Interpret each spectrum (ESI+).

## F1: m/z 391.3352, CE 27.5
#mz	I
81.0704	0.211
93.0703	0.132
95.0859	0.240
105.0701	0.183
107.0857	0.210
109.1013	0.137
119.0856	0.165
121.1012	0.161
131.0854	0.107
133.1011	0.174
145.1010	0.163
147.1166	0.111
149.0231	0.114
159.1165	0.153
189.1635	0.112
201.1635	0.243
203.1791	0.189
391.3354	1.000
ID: Candidate ion formulas, none certain: C29H43+, score 0.84. Assuming C29H43+: fragment formulas: 203.1791 C15H23+, 201.1635 C15H21+, 189.1635 C14H21+, 159.1165 C12H15+, 147.1166 C11H15+, 145.1010 C11H13+, 133.1011 C10H13+, 131.0854 C10H11+, 121.1012 C9H13+, 119.0856 C9H11+, 109.1013 C8H13+, 107.0857 C8H11+, 105.0701 C8H9+, 95.0859 C7H11+, 93.0703 C7H9+, 81.0704 C6H9+.

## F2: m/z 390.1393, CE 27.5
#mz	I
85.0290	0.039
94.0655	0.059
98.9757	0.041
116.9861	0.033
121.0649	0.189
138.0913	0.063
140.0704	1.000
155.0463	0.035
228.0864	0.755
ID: Best ion formula, uncertain: C16H24NO10+.
Fragment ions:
228.0864: C10H14NO5+
140.0704: C7H10NO2+
138.0913: C8H12NO+
121.0649: C8H9O+
94.0655: C6H8N+

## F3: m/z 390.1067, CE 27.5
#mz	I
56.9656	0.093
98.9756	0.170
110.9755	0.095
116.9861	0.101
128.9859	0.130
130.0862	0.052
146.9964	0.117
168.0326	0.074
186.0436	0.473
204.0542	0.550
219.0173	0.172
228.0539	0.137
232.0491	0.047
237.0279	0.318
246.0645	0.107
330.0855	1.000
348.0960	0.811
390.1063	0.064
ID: Precursor loses C2H2O to 348.0960, C2H4O2 to 330.0855, C6H10O5 to 228.0539. By mass alone: 130.0862 C6H12NO2+.

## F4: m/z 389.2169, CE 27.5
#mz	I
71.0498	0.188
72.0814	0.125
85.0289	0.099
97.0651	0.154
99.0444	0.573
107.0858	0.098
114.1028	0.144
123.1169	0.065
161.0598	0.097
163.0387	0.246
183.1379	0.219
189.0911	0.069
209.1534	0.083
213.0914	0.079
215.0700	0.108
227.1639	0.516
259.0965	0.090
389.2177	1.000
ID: Ion C19H33O8+, likely [M+H]+ of C19H32O8; structure open.
Fragment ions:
389.2177: C19H33O8+ precursor
227.1639: C13H23O3+
213.0914: C14H13O2+
209.1534: C13H21O2+
189.0911: C12H13O2+
183.1379: C11H19O2+
163.0387: C9H7O3+
161.0598: C10H9O2+
123.1169: C9H15+
107.0858: C8H11+
99.0444: C5H7O2+
97.0651: C6H9O+
85.0289: C4H5O2+
71.0498: C4H7O+

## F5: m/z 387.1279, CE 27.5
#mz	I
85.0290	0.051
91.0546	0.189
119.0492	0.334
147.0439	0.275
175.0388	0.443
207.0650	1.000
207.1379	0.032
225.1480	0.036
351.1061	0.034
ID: [M+H]+ of C17H22O10; probably Sinapoylhexoside, COc1cc(C=CC(=O)OC2OC(CO)C(O)C(O)C2O)cc(OC)c1O or a near isomer.
Ranked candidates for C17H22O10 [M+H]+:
COc1cc(C=CC(=O)OCC2OC(O)C(O)C(O)C2O)cc(OC)c1O 11%
Sinapoylhexoside, COc1cc(C=CC(=O)OC2OC(CO)C(O)C(O)C2O)cc(OC)c1O 10%
none of these 79%
Fragment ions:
207.0650: C11H11O4+
175.0388: C10H7O3+
147.0439: C9H7O2+
119.0492: C8H7O+
91.0546: C7H7+
85.0290: C4H5O2+

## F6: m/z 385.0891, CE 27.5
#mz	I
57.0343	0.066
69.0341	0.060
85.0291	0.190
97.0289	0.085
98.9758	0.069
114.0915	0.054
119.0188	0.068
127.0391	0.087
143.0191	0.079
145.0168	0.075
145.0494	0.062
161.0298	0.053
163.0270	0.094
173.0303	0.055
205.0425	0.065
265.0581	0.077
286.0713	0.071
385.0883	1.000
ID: By mass alone: 127.0391 C6H7O3+, 114.0915 C6H12NO+, 97.0289 C5H5O2+.

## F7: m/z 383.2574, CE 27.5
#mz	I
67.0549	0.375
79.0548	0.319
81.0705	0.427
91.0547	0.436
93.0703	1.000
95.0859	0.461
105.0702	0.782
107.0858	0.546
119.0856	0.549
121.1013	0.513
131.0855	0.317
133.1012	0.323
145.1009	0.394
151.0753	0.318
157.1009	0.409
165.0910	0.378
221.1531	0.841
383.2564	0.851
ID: Ion C25H35O3+, likely [M+H]+ of C25H34O3; structure open.
Ranked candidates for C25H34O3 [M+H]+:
5,6-epoxy-3-hydroxy-5,6-dihydro-12'-apo-beta-caroten-12'-al, CC(C=O)=CC=CC=C(C)C=CC=C(C)C=CC12OC1(C)CC(O)CC2(C)C 25%
CC(C=O)=CC=CC=C(C)C=CC=C(C)C=C=C1C(C)(C)CC(O)CC1(C)O 4%
CC(C=CC=C(C)C=CC1=C(C)C(=O)C(O)CC1(C)C)=CC=CC=C(C)CO (in silico) 3%
none of these 68%
Fragment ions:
383.2564: C25H35O3+ precursor
221.1531: C14H21O2+
165.0910: C10H13O2+
157.1009: C12H13+
151.0753: C9H11O2+
145.1009: C11H13+
133.1012: C10H13+
131.0855: C10H11+
121.1013: C9H13+
119.0856: C9H11+
107.0858: C8H11+
105.0702: C8H9+
95.0859: C7H11+
93.0703: C7H9+
91.0547: C7H7+
81.0705: C6H9+
79.0548: C6H7+
67.0549: C5H7+

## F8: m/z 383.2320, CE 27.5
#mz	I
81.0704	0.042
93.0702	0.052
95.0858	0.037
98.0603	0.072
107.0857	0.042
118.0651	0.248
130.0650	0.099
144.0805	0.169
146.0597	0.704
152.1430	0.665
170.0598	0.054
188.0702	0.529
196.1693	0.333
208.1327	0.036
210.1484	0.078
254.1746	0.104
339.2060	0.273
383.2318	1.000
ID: Ion C23H31N2O3+, likely [M+H]+ of C23H30N2O3; structure open.
Fragment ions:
383.2318: C23H31N2O3+ precursor
254.1746: C14H24NO3+
210.1484: C12H20NO2+
208.1327: C12H18NO2+
196.1693: C12H22NO+
188.0702: C11H10NO2+
170.0598: C11H8NO+
152.1430: C10H18N+
146.0597: C9H8NO+
144.0805: C10H10N+
130.0650: C9H8N+
118.0651: C8H8N+
107.0857: C8H11+
98.0603: C5H8NO+
95.0858: C7H11+
93.0702: C7H9+
81.0704: C6H9+

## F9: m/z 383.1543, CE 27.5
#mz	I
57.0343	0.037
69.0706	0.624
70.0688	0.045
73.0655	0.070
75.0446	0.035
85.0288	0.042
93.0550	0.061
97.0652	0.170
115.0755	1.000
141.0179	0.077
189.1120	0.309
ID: Ion C15H27O11+, likely [M+H]+ of C15H26O11; structure open.
Fragment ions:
189.1120: C9H17O4+
141.0179: C6H5O4+
115.0755: C6H11O2+
97.0652: C6H9O+
93.0550: C3H9O3+
85.0288: C4H5O2+
73.0655: C4H9O+
69.0706: C5H9+

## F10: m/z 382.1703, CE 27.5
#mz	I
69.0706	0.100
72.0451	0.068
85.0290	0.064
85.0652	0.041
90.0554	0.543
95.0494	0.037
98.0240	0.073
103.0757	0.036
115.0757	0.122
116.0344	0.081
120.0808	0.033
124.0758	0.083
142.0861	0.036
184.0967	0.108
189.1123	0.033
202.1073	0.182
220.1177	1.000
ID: Tentatively CC(C)(COC1OC(CO)C(O)C(O)C1O)C(O)C(=O)NCCC(=O)O or a related isomer (C15H27NO10, [M+H]+).
Ranked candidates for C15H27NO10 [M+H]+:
CC(C)(COC1OC(CO)C(O)C(O)C1O)C(O)C(=O)NCCC(=O)O 22%
none of these 78%
Fragment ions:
220.1177: C9H18NO5+
202.1073: C9H16NO4+
184.0967: C9H14NO3+
124.0758: C7H10NO+
116.0344: C4H6NO3+
115.0757: C6H11O2+
98.0240: C4H4NO2+
90.0554: C3H8NO2+
85.0652: C5H9O+
85.0290: C4H5O2+
72.0451: C3H6NO+
69.0706: C5H9+

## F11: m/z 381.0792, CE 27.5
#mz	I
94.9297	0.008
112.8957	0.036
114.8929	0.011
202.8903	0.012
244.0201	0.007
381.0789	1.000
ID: Reads as inorganic or metal-containing ion.

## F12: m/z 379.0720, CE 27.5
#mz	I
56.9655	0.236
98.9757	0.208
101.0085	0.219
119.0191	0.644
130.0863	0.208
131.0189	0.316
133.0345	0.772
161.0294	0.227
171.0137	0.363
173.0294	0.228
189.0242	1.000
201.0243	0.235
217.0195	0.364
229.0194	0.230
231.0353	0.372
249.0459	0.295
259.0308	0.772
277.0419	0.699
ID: Precursor loses C6H10O5 to 217.0195. By mass alone: 130.0863 C6H12NO2+.

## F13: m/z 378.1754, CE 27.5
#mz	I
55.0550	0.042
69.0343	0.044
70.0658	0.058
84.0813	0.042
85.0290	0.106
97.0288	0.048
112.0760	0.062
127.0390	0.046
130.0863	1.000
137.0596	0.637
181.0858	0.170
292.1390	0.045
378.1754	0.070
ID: Best ion formula, uncertain: C16H28NO9+.
Fragment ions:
378.1754: C16H28NO9+ precursor
292.1390: C12H22NO7+
181.0858: C10H13O3+
137.0596: C8H9O2+
127.0390: C6H7O3+
97.0288: C5H5O2+
85.0290: C4H5O2+
69.0343: C4H5O+
55.0550: C4H7+

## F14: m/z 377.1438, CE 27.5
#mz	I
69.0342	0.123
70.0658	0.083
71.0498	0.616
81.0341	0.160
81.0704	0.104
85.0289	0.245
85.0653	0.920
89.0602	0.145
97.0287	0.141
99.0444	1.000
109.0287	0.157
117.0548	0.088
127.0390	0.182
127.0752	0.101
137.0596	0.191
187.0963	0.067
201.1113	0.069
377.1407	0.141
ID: Tentatively Tuliposide D, C=C(CCO)C(=O)OCC1OC(OC(=O)C(=C)CCO)C(O)C(O)C1O or a related isomer (C16H24O10, [M+H]+).
Ranked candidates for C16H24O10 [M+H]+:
Tuliposide D, C=C(CCO)C(=O)OCC1OC(OC(=O)C(=C)CCO)C(O)C(O)C1O 40%
none of these 60%
Fragment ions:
377.1407: C16H25O10+ precursor
187.0963: C9H15O4+
137.0596: C8H9O2+
127.0752: C7H11O2+
127.0390: C6H7O3+
117.0548: C5H9O3+
109.0287: C6H5O2+
99.0444: C5H7O2+
97.0287: C5H5O2+
89.0602: C4H9O2+
85.0653: C5H9O+
85.0289: C4H5O2+
81.0704: C6H9+
81.0341: C5H5O+
71.0498: C4H7O+
69.0342: C4H5O+

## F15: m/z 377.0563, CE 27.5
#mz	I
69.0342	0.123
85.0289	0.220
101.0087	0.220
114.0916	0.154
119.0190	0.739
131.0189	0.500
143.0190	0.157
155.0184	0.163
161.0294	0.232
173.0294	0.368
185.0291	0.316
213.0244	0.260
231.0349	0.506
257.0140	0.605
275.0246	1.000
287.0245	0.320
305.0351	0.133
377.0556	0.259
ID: By mass alone: 114.0916 C6H12NO+, 85.0289 C4H5O2+.

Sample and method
Source given for the study: Ziziphus jujuba
Mass spectrometer: Q Exactive
Study: Reference metabolome of Ziziphus jujuba, several tissues, redundant spectra removed
